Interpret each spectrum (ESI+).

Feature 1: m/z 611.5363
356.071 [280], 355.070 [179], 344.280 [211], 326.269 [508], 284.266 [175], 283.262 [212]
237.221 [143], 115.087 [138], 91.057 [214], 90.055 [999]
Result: Tentative composition C36H71N2O5+. (p = 0.61). RT 12.2 min.
Assigned peaks: m/z 344.280 C19H38NO4+ | m/z 326.269 C19H36NO3+ | m/z 237.221 C16H29O+ | m/z 115.087 C5H11N2O+ | m/z 90.055 C3H8NO2+

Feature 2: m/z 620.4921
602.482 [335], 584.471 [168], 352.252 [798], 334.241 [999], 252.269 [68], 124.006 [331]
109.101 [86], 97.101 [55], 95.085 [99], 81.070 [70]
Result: [M+H]+ of C34H69NO6S; a weak lead is Sulfobacin A, CC(C)CCCCCCCCCCCC(O)CC(=O)NC(CS(=O)(=O)O)C(O)CCCCCCCCCCCC(C)C or something close to it. (p = 0.51). RT 13.1 min.
Structure candidates for C34H69NO6S [M+H]+, most likely first: Sulfobacin A, CC(C)CCCCCCCCCCCC(O)CC(=O)NC(CS(=O)(=O)O)C(O)CCCCCCCCCCCC(C)C (0.33) | CCCCCCCCCCCCCCCC(O)C(=O)NC(CS(=O)(=O)O)C(O)CCCCCCCCCCCCCC (0.09) | something else (0.58)
Assigned peaks: m/z 602.482 C34H68NO5S+ (loss of H2O) | m/z 584.471 C34H66NO4S+ (loss of 2 H2O) | m/z 352.252 C17H38NO4S+ | m/z 334.241 C17H36NO3S+ | m/z 252.269 C17H34N+ | m/z 124.006 C2H6NO3S+ | m/z 109.101 C8H13+ | m/z 97.101 C7H13+ | m/z 95.085 C7H11+ | m/z 81.070 C6H9+

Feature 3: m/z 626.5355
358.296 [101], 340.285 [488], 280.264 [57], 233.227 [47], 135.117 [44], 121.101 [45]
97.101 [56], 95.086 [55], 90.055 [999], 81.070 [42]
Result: Ion C37H72NO6+, likely [M+H]+ of C37H71NO6; structure open. (p = 0.89). RT 12.3 min.
Structure candidates for C37H71NO6 [M+H]+, most likely first: COC(=O)CNC(=O)CC(CCCCCCCCCCCC(C)C)OC(=O)CC(O)CCCCCCCCCCCC(C)C (in silico) (0.22) | something else (0.78)
Assigned peaks: m/z 358.296 C20H40NO4+ | m/z 340.285 C20H38NO3+ | m/z 280.264 C18H34NO+ | m/z 233.227 C17H29+ | m/z 135.117 C10H15+ | m/z 121.101 C9H13+ | m/z 97.101 C7H13+ | m/z 95.086 C7H11+ | m/z 90.055 C3H8NO2+ | m/z 81.070 C6H9+

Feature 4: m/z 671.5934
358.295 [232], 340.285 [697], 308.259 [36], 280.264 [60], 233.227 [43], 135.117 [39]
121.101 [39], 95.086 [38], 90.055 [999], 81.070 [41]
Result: Formula candidates: C39H79N2O6+ (98% of fragment height). If C39H79N2O6+: fragment formulas: 358.295 C20H40NO4+, 340.285 C20H38NO3+, 280.264 C18H34NO+, 233.227 C17H29+, 90.055 C3H8NO2+, 81.070 C6H9+. RT 12.2 min.

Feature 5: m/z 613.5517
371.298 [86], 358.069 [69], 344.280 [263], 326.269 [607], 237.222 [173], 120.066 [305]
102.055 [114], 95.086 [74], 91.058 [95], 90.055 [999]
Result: [M+NH4]+ of C36H69NO5; a weak lead is 2-(3-hexadecanoyloxyoctadecanoylamino)acetic acid, CCCCCCCCCCCCCCCC(=O)OC(CCCCCCCCCCCCCCC)CC(=O)NCC(=O)O or something close to it. (p = 0.50). RT 12.2 min.
Assigned peaks: m/z 344.280 C19H38NO4+ | m/z 326.269 C19H36NO3+ | m/z 237.222 C16H29O+ | m/z 120.066 C4H10NO3+ | m/z 102.055 C4H8NO2+ | m/z 95.086 C7H11+ | m/z 90.055 C3H8NO2+

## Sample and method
Mass spectrometer: Q Exactive
Sample metadata: run type: pooled QC
Study: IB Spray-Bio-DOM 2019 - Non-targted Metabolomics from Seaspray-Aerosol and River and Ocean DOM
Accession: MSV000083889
